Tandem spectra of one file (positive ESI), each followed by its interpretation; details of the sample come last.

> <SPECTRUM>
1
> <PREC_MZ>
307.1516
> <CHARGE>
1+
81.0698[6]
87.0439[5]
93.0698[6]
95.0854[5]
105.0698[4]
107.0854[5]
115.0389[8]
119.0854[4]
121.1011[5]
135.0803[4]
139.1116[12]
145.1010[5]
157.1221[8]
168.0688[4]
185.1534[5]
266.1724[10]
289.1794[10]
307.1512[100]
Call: Tentative composition C15H24NaO5+. Another ion of the same compound would help confirm this. Confidence 0.80. Observed at 271 s.
Fragment ions: m/z 81.0698 C6H9+; m/z 87.0439 C4H7O2+; m/z 93.0698 C7H9+; m/z 95.0854 C7H11+; m/z 105.0698 C8H9+; m/z 107.0854 C8H11+; m/z 115.0389 C5H7O3+; m/z 119.0854 C9H11+; m/z 121.1011 C9H13+; m/z 135.0803 C9H11O+; m/z 139.1116 C9H15O+; m/z 145.1010 C11H13+; m/z 157.1221 C9H17O2+; m/z 185.1534 C11H21O2+; m/z 307.1512 C15H24NaO5+ precursor

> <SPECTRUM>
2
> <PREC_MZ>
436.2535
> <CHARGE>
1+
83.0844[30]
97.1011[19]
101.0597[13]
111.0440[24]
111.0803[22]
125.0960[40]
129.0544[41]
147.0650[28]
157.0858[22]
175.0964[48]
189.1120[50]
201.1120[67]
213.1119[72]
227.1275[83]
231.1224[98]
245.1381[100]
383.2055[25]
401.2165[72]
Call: Tentative composition C20H38NO9+. Observed at 273 s.
Fragment ions: m/z 97.1011 C7H13+; m/z 101.0597 C5H9O2+; m/z 111.0440 C6H7O2+; m/z 111.0803 C7H11O+; m/z 125.0960 C8H13O+; m/z 129.0544 C6H9O3+; m/z 147.0650 C6H11O4+; m/z 157.0858 C8H13O3+; m/z 175.0964 C8H15O4+; m/z 189.1120 C9H17O4+; m/z 201.1120 C10H17O4+; m/z 213.1119 C11H17O4+; m/z 227.1275 C12H19O4+; m/z 231.1224 C11H19O5+; m/z 245.1381 C12H21O5+; m/z 383.2055 C20H31O7+ (loss of 2 H2O + NH3); m/z 401.2165 C20H33O8+ (loss of H2O + NH3)

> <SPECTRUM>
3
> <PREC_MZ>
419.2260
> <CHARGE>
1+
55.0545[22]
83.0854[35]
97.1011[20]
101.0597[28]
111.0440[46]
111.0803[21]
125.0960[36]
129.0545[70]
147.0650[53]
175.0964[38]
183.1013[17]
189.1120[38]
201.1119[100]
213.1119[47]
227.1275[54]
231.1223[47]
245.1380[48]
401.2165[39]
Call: Tentatively (AA-BD)2 linear, O=C(O)CCCCC(=O)OCCCCOC(=O)CCCCC(=O)OCCCCO or a related isomer (C20H34O9, [M+H]+). Confidence 0.55. Observed at 273 s.
Ranked candidates for C20H34O9 [M+H]+: 0.30 (AA-BD)2 linear, O=C(O)CCCCC(=O)OCCCCOC(=O)CCCCC(=O)OCCCCO; 0.70 not listed
Fragment ions: m/z 55.0545 C4H7+; m/z 83.0854 C6H11+; m/z 97.1011 C7H13+; m/z 101.0597 C5H9O2+; m/z 111.0440 C6H7O2+; m/z 111.0803 C7H11O+; m/z 125.0960 C8H13O+; m/z 129.0545 C6H9O3+; m/z 147.0650 C6H11O4+; m/z 175.0964 C8H15O4+; m/z 183.1013 C10H15O3+; m/z 189.1120 C9H17O4+; m/z 201.1119 C10H17O4+; m/z 213.1119 C11H17O4+; m/z 227.1275 C12H19O4+; m/z 231.1223 C11H19O5+; m/z 245.1380 C12H21O5+; m/z 401.2165 C20H33O8+ (loss of H2O)

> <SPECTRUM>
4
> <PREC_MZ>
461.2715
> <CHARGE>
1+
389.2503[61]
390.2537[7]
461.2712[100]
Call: Ion C21H42NaO9+, likely [M+Na]+ of C21H42O9; structure open. This scan alone may not settle the call. Confidence 0.87. Observed at 273 s.
Ranked candidates for C21H42O9 [M+Na]+: 0.07 CC(O)COC(C)COC(C)COC(C)COC(C)COC(C)COC(C)C(=O)O (in silico); 0.05 CC(O)COC(C)COC(C)COC(C)COC(C)COC(C)COCCC(=O)O; 0.04 CC(=O)COC(C)COC(CO)COC(C)COC(C)COC(C)COC(C)CO (in silico); 0.84 not listed
Fragment ions: m/z 389.2503 C18H38NaO7+ (loss of C3H4O2); m/z 461.2712 C21H42NaO9+ precursor

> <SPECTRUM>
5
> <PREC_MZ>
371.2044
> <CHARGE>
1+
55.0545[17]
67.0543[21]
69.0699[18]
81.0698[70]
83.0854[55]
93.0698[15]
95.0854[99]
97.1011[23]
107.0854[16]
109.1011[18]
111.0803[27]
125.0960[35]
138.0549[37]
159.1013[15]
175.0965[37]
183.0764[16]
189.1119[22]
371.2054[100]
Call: By mass alone: 159.1013 C8H15O3+, 138.0549 C7H8NO2+, 125.0960 C8H13O+, 111.0803 C7H11O+, 109.1011 C8H13+, 107.0854 C8H11+, 97.1011 C7H13+, 95.0854 C7H11+, 93.0698 C7H9+, 83.0854 C6H11+, 81.0698 C6H9+, 69.0699 C5H9+, 67.0543 C5H7+, 55.0545 C4H7+. Formula: undetermined. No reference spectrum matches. Observed at 274 s.

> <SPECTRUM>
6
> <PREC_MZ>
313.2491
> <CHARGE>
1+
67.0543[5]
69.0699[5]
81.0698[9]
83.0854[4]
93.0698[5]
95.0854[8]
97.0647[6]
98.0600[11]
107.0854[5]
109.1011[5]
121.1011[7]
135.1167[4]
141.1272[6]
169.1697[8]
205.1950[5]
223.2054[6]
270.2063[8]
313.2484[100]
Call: Formula candidates: C17H33N2O3+, score 0.67. The first would be C17H32N2O3 as [M+H]+. If C17H33N2O3+: assigned ions: 270.2063 C15H28NO3+, 223.2054 C15H27O+, 205.1950 C15H25+, 169.1697 C10H21N2+, 141.1272 C9H17O+, 135.1167 C10H15+, 121.1011 C9H13+, 109.1011 C8H13+, 107.0854 C8H11+, 98.0600 C5H8NO+, 97.0647 C6H9O+, 95.0854 C7H11+, 93.0698 C7H9+, 83.0854 C6H11+, 81.0698 C6H9+, 69.0699 C5H9+, 67.0543 C5H7+. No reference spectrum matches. Observed at 275 s.

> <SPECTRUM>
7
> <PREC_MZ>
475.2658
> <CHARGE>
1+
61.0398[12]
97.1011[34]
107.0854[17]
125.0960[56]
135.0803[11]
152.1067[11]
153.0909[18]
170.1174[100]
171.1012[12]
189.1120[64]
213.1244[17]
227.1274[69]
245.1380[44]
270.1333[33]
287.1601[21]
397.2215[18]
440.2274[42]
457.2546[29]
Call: Tentative composition C22H39N2O9+. Confidence 0.59. Observed at 275 s.
Fragment ions: m/z 97.1011 C7H13+; m/z 107.0854 C8H11+; m/z 125.0960 C8H13O+; m/z 135.0803 C9H11O+; m/z 152.1067 C9H14NO+; m/z 153.0909 C9H13O2+; m/z 170.1174 C9H16NO2+; m/z 171.1012 C9H15O3+; m/z 189.1120 C9H17O4+; m/z 227.1274 C12H19O4+; m/z 245.1380 C12H21O5+; m/z 270.1333 C13H20NO5+; m/z 287.1601 C13H23N2O5+; m/z 397.2215 C21H33O7+ (loss of CH6N2O2); m/z 440.2274 C22H34NO8+ (loss of H2O + NH3); m/z 457.2546 C22H37N2O8+ (loss of H2O)

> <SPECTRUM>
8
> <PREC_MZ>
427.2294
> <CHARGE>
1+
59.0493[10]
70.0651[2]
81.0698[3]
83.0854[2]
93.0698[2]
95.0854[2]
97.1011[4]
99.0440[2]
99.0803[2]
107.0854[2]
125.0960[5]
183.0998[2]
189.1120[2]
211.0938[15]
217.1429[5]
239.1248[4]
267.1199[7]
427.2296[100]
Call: By mass alone: 125.0960 C8H13O+, 107.0854 C8H11+, 99.0803 C6H11O+, 99.0440 C5H7O2+, 97.1011 C7H13+, 95.0854 C7H11+, 93.0698 C7H9+, 83.0854 C6H11+, 81.0698 C6H9+, 70.0651 C4H8N+, 59.0493 C3H7O+. Formula: undetermined. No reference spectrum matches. Observed at 275 s.

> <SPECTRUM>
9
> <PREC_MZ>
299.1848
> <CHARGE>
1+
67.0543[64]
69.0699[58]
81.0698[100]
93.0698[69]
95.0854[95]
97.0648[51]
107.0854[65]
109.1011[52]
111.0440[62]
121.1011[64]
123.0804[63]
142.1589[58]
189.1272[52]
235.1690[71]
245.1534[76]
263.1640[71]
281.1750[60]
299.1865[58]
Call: Tentative composition C16H27O5+. Confidence 0.86. Observed at 276 s.
Fragment ions: m/z 67.0543 C5H7+; m/z 69.0699 C5H9+; m/z 81.0698 C6H9+; m/z 93.0698 C7H9+; m/z 95.0854 C7H11+; m/z 97.0648 C6H9O+; m/z 107.0854 C8H11+; m/z 109.1011 C8H13+; m/z 111.0440 C6H7O2+; m/z 121.1011 C9H13+; m/z 123.0804 C8H11O+; m/z 189.1272 C13H17O+; m/z 235.1690 C15H23O2+ (loss of CH2O2 + H2O); m/z 245.1534 C16H21O2+ (loss of 3 H2O); m/z 263.1640 C16H23O3+ (loss of 2 H2O); m/z 281.1750 C16H25O4+ (loss of H2O); m/z 299.1865 C16H27O5+ precursor

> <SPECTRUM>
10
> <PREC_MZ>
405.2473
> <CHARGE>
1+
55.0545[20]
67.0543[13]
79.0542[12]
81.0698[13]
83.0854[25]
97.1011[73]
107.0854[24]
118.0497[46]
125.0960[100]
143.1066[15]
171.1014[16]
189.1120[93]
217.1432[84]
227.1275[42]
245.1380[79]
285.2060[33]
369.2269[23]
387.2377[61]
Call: Tentative composition C20H37O8+. Observed at 276 s.
Fragment ions: m/z 55.0545 C4H7+; m/z 67.0543 C5H7+; m/z 79.0542 C6H7+; m/z 81.0698 C6H9+; m/z 83.0854 C6H11+; m/z 97.1011 C7H13+; m/z 107.0854 C8H11+; m/z 125.0960 C8H13O+; m/z 143.1066 C8H15O2+; m/z 171.1014 C9H15O3+; m/z 189.1120 C9H17O4+; m/z 217.1432 C11H21O4+; m/z 227.1275 C12H19O4+; m/z 245.1380 C12H21O5+; m/z 285.2060 C16H29O4+; m/z 369.2269 C20H33O6+ (loss of 2 H2O); m/z 387.2377 C20H35O7+ (loss of H2O)

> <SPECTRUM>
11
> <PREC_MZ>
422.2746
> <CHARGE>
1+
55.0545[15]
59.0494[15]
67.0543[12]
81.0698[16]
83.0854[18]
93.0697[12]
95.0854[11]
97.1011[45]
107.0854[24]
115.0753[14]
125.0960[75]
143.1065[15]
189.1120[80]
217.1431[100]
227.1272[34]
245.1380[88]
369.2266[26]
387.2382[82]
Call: Tentative composition C20H40NO8+. Observed at 277 s.
Fragment ions: m/z 55.0545 C4H7+; m/z 59.0494 C3H7O+; m/z 67.0543 C5H7+; m/z 81.0698 C6H9+; m/z 83.0854 C6H11+; m/z 93.0697 C7H9+; m/z 95.0854 C7H11+; m/z 97.1011 C7H13+; m/z 107.0854 C8H11+; m/z 115.0753 C6H11O2+; m/z 125.0960 C8H13O+; m/z 143.1065 C8H15O2+; m/z 189.1120 C9H17O4+; m/z 217.1431 C11H21O4+; m/z 227.1272 C12H19O4+; m/z 245.1380 C12H21O5+; m/z 369.2266 C20H33O6+ (loss of 2 H2O + NH3); m/z 387.2382 C20H35O7+ (loss of H2O + NH3)

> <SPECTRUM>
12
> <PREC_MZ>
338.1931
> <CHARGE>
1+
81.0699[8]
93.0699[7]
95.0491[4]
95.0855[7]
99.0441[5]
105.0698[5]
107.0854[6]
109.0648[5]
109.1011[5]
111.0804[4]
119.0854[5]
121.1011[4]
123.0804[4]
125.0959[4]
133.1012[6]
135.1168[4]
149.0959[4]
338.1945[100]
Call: Tentative composition C16H29NNaO5+. Another ion of the same compound would help confirm this. Confidence 0.88. Observed at 279 s.
Fragment ions: m/z 81.0699 C6H9+; m/z 93.0699 C7H9+; m/z 95.0491 C6H7O+; m/z 95.0855 C7H11+; m/z 99.0441 C5H7O2+; m/z 105.0698 C8H9+; m/z 107.0854 C8H11+; m/z 109.0648 C7H9O+; m/z 109.1011 C8H13+; m/z 111.0804 C7H11O+; m/z 119.0854 C9H11+; m/z 121.1011 C9H13+; m/z 123.0804 C8H11O+; m/z 125.0959 C8H13O+; m/z 133.1012 C10H13+; m/z 135.1168 C10H15+; m/z 149.0959 C10H13O+; m/z 338.1945 C16H29NNaO5+ precursor

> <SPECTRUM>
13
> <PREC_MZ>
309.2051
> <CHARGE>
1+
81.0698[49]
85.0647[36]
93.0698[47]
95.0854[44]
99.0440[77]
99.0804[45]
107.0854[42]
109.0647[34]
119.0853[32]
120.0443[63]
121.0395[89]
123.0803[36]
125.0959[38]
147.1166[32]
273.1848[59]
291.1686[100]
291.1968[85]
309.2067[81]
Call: Composition C18H29O4+; not identified further. Confidence 1.00. Observed at 280 s.
Fragment ions: m/z 81.0698 C6H9+; m/z 85.0647 C5H9O+; m/z 93.0698 C7H9+; m/z 95.0854 C7H11+; m/z 99.0440 C5H7O2+; m/z 99.0804 C6H11O+; m/z 107.0854 C8H11+; m/z 109.0647 C7H9O+; m/z 119.0853 C9H11+; m/z 123.0803 C8H11O+; m/z 125.0959 C8H13O+; m/z 147.1166 C11H15+; m/z 273.1848 C18H25O2+ (loss of 2 H2O); m/z 309.2067 C18H29O4+ precursor

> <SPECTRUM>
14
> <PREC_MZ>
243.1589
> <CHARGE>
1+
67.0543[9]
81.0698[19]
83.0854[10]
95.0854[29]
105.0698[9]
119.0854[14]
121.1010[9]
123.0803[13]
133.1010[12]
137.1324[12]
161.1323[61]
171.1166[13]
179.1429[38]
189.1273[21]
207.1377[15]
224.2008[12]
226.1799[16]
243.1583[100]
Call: A weak lead: FA 13:2;O2, C13H22O4, [M+H]+. Confidence 0.50. Observed at 280 s.
Fragment ions: m/z 67.0543 C5H7+; m/z 81.0698 C6H9+; m/z 83.0854 C6H11+; m/z 95.0854 C7H11+; m/z 105.0698 C8H9+; m/z 119.0854 C9H11+; m/z 121.1010 C9H13+; m/z 123.0803 C8H11O+; m/z 133.1010 C10H13+; m/z 137.1324 C10H17+; m/z 161.1323 C12H17+ (loss of CH6O4); m/z 171.1166 C13H15+ (loss of H8O4); m/z 179.1429 C12H19O+ (loss of CH2O2 + H2O); m/z 189.1273 C13H17O+ (loss of 3 H2O); m/z 207.1377 C13H19O2+ (loss of 2 H2O); m/z 243.1583 C13H23O4+ precursor

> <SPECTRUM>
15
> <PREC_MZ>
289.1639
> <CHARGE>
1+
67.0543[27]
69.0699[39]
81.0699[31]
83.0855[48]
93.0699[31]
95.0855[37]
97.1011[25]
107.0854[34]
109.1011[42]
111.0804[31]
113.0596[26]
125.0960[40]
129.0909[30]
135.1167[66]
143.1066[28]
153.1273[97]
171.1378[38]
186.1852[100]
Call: Ion C14H25O6+, likely [M+H]+ of C14H24O6; structure open. Confidence 0.83. Observed at 282 s.
Fragment ions: m/z 67.0543 C5H7+; m/z 69.0699 C5H9+; m/z 81.0699 C6H9+; m/z 83.0855 C6H11+; m/z 93.0699 C7H9+; m/z 95.0855 C7H11+; m/z 97.1011 C7H13+; m/z 107.0854 C8H11+; m/z 109.1011 C8H13+; m/z 111.0804 C7H11O+; m/z 113.0596 C6H9O2+; m/z 125.0960 C8H13O+; m/z 129.0909 C7H13O2+; m/z 135.1167 C10H15+; m/z 143.1066 C8H15O2+; m/z 153.1273 C10H17O+; m/z 171.1378 C10H19O2+

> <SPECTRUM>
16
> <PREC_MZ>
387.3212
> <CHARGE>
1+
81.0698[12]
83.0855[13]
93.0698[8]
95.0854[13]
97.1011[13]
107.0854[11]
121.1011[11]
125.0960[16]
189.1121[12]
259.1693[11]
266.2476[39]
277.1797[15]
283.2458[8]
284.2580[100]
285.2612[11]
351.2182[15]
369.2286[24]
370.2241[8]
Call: Ion C21H43N2O4+, likely [M+H]+ of C21H42N2O4; structure open. Confidence 0.74. Observed at 284 s.
Ranked candidates for C21H42N2O4 [M+H]+: 0.07 CCCCCCCCCCCC(O)CC(=O)NCCC[N+](C)(C)CC(=O)[O-] (in silico); 0.03 C[N+](C)(CCCNC(=O)CCCCCCCCCCCCCO)CC(=O)[O-] (in silico); 0.90 not listed
Fragment ions: m/z 81.0698 C6H9+; m/z 83.0855 C6H11+; m/z 93.0698 C7H9+; m/z 95.0854 C7H11+; m/z 97.1011 C7H13+; m/z 107.0854 C8H11+; m/z 121.1011 C9H13+; m/z 125.0960 C8H13O+; m/z 189.1121 C9H17O4+; m/z 266.2476 C17H32NO+; m/z 284.2580 C17H34NO2+

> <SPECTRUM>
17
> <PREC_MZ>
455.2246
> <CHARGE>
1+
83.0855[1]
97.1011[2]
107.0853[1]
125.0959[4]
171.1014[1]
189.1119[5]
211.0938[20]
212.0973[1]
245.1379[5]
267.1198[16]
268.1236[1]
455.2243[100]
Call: Tentative composition C21H36NaO9+. Observed at 286 s.
Fragment ions: m/z 97.1011 C7H13+; m/z 125.0959 C8H13O+; m/z 171.1014 C9H15O3+; m/z 189.1119 C9H17O4+; m/z 211.0938 C9H16NaO4+; m/z 245.1379 C12H21O5+; m/z 267.1198 C12H20NaO5+; m/z 455.2243 C21H36NaO9+ precursor

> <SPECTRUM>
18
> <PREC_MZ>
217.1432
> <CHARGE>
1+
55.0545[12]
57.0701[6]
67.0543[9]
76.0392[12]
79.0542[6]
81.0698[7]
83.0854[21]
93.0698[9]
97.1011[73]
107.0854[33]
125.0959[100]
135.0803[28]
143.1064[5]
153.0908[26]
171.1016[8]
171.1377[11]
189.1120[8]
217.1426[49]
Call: [M+H]+ of C11H20O4; best candidate, uncertain: azelaic acid monoethyl ester, CCOC(=O)CCCCCCCC(=O)O. Confidence 0.54. Observed at 286 s.
Ranked candidates for C11H20O4 [M+H]+: 0.54 azelaic acid monoethyl ester, CCOC(=O)CCCCCCCC(=O)O; 0.03 Undecanedioic acid, O=C(O)CCCCCCCCCC(=O)O; 0.43 not listed
Fragment ions: m/z 55.0545 C4H7+; m/z 57.0701 C4H9+; m/z 67.0543 C5H7+; m/z 79.0542 C6H7+; m/z 81.0698 C6H9+; m/z 83.0854 C6H11+; m/z 93.0698 C7H9+; m/z 97.1011 C7H13+; m/z 107.0854 C8H11+; m/z 125.0959 C8H13O+ (loss of C3H8O3); m/z 135.0803 C9H11O+ (loss of C2H10O3); m/z 143.1064 C8H15O2+ (loss of C3H6O2); m/z 153.0908 C9H13O2+ (loss of C2H8O2); m/z 171.1016 C9H15O3+ (loss of C2H6O); m/z 171.1377 C10H19O2+ (loss of CH2O2); m/z 189.1120 C9H17O4+ (loss of C2H4); m/z 217.1426 C11H21O4+ precursor

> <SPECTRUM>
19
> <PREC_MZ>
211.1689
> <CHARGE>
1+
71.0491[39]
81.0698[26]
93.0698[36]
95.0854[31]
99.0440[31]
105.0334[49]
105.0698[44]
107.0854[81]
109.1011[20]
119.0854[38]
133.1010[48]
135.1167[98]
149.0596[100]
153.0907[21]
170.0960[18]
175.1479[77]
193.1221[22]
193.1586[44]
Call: Ion C13H23O2+, likely [M+H]+ of C13H22O2; structure open. Confidence 0.82. Observed at 287 s.
Ranked candidates for C13H22O2 [M+H]+: 0.07 C=C1CCC(O)C(C)(C)C1CCC(C)=O; 0.06 CC(=O)CCC=C(C)CCC(=O)C(C)C (in silico); 0.04 4-(4-hydroxy-2,6,6-trimethylcyclohexen-1-yl)butan-2-one, CC(=O)CCC1=C(C)CC(O)CC1(C)C; 0.83 not listed
Fragment ions: m/z 71.0491 C4H7O+; m/z 81.0698 C6H9+; m/z 93.0698 C7H9+; m/z 95.0854 C7H11+; m/z 99.0440 C5H7O2+; m/z 105.0698 C8H9+; m/z 107.0854 C8H11+; m/z 109.1011 C8H13+; m/z 133.1010 C10H13+ (loss of C3H10O2); m/z 135.1167 C10H15+ (loss of C3H8O2); m/z 153.0907 C9H13O2+ (loss of C4H10); m/z 175.1479 C13H19+ (loss of 2 H2O); m/z 193.1586 C13H21O+ (loss of H2O)

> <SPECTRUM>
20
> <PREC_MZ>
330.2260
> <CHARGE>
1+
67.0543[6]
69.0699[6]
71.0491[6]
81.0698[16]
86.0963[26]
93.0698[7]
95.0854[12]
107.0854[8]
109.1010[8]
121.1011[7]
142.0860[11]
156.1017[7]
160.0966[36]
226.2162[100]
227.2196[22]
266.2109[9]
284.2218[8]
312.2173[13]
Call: Ion C17H32NO5+, likely [M+H]+ of C17H31NO5; structure open. Confidence 0.81. Observed at 287 s.
Fragment ions: m/z 67.0543 C5H7+; m/z 69.0699 C5H9+; m/z 71.0491 C4H7O+; m/z 81.0698 C6H9+; m/z 86.0963 C5H12N+; m/z 93.0698 C7H9+; m/z 95.0854 C7H11+; m/z 107.0854 C8H11+; m/z 109.1010 C8H13+; m/z 121.1011 C9H13+; m/z 142.0860 C7H12NO2+; m/z 156.1017 C8H14NO2+; m/z 160.0966 C7H14NO3+; m/z 226.2162 C14H28NO+; m/z 266.2109 C16H28NO2+ (loss of CH2O2 + H2O); m/z 284.2218 C16H30NO3+ (loss of CH2O2); m/z 312.2173 C17H30NO4+ (loss of H2O)

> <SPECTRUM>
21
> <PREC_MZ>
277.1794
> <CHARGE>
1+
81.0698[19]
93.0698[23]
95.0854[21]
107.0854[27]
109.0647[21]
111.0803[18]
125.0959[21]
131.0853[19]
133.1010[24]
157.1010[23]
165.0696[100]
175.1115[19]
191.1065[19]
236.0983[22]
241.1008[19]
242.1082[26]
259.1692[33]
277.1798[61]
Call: Composition C17H25O3+; not identified further. Confidence 0.99. Observed at 288 s.
Fragment ions: m/z 81.0698 C6H9+; m/z 93.0698 C7H9+; m/z 95.0854 C7H11+; m/z 107.0854 C8H11+; m/z 109.0647 C7H9O+; m/z 111.0803 C7H11O+; m/z 125.0959 C8H13O+; m/z 131.0853 C10H11+; m/z 133.1010 C10H13+; m/z 157.1010 C12H13+; m/z 175.1115 C12H15O+; m/z 191.1065 C12H15O2+ (loss of C5H10O); m/z 259.1692 C17H23O2+ (loss of H2O); m/z 277.1798 C17H25O3+ precursor

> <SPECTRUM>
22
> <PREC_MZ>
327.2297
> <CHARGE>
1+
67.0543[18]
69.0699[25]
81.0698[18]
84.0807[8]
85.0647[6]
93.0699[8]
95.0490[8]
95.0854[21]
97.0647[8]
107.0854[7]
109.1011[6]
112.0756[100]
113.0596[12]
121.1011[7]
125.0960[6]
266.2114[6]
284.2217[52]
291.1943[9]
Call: By mass alone: 125.0960 C8H13O+, 121.1011 C9H13+, 113.0596 C6H9O2+, 112.0756 C6H10NO+, 109.1011 C8H13+, 107.0854 C8H11+, 97.0647 C6H9O+, 95.0854 C7H11+, 95.0490 C6H7O+, 93.0699 C7H9+, 85.0647 C5H9O+, 84.0807 C5H10N+, 81.0698 C6H9+, 69.0699 C5H9+, 67.0543 C5H7+. Formula: undetermined. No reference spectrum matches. Observed at 288 s.

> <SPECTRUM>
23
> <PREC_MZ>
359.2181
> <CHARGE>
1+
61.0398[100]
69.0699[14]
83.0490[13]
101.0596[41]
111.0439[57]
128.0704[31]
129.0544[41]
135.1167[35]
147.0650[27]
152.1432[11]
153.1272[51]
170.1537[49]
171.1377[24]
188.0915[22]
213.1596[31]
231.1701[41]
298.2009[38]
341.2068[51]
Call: Neutral losses: H2O to 341.2068, C6H10O4 to 213.1596. Formula candidates: C17H31N2O6+, score 0.77. The first would be C17H30N2O6 as [M+H]+. If C17H31N2O6+: fragment formulas: 341.2068 C17H29N2O5+, 298.2009 C16H28NO4+, 231.1701 C11H23N2O3+, 213.1596 C11H21N2O2+, 188.0915 C8H14NO4+, 171.1377 C10H19O2+, 170.1537 C10H20NO+, 153.1272 C10H17O+, 152.1432 C10H18N+, 147.0650 C6H11O4+, 135.1167 C10H15+, 129.0544 C6H9O3+, 128.0704 C6H10NO2+, 111.0439 C6H7O2+, 101.0596 C5H9O2+, 83.0490 C5H7O+, 69.0699 C5H9+. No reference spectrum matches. Observed at 289 s.

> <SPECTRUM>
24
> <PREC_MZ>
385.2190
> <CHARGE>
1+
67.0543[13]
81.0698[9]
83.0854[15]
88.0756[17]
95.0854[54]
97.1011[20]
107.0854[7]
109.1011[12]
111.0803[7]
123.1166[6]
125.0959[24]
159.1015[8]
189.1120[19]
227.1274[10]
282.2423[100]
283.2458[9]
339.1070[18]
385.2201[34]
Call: By mass alone: 159.1015 C8H15O3+, 125.0959 C8H13O+, 123.1166 C9H15+, 111.0803 C7H11O+, 109.1011 C8H13+, 107.0854 C8H11+, 97.1011 C7H13+, 95.0854 C7H11+, 88.0756 C4H10NO+, 83.0854 C6H11+, 81.0698 C6H9+, 67.0543 C5H7+. Formula: undetermined. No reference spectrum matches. Observed at 289 s.

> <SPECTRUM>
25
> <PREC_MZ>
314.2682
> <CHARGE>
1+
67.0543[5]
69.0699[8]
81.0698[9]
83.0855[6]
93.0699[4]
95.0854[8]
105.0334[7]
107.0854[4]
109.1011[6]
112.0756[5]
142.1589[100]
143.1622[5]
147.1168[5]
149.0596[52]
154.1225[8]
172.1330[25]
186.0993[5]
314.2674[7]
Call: Tentative composition C18H36NO3+. Confidence 0.86. Observed at 289 s.
Fragment ions: m/z 67.0543 C5H7+; m/z 69.0699 C5H9+; m/z 81.0698 C6H9+; m/z 83.0855 C6H11+; m/z 93.0699 C7H9+; m/z 95.0854 C7H11+; m/z 105.0334 C7H5O+; m/z 107.0854 C8H11+; m/z 109.1011 C8H13+; m/z 112.0756 C6H10NO+; m/z 142.1589 C9H20N+; m/z 147.1168 C11H15+; m/z 154.1225 C9H16NO+; m/z 172.1330 C9H18NO2+; m/z 314.2674 C18H36NO3+ precursor

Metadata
Source given for the study: built environment
MS platform: Q Exactive
Study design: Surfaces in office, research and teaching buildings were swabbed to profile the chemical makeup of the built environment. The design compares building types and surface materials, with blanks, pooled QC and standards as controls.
This injection: surface location: stair_handrail; extract: 50% ethanol; material: metal surface swab; setting: office building; method: C18 positive ESI Q Exactive Plus
Data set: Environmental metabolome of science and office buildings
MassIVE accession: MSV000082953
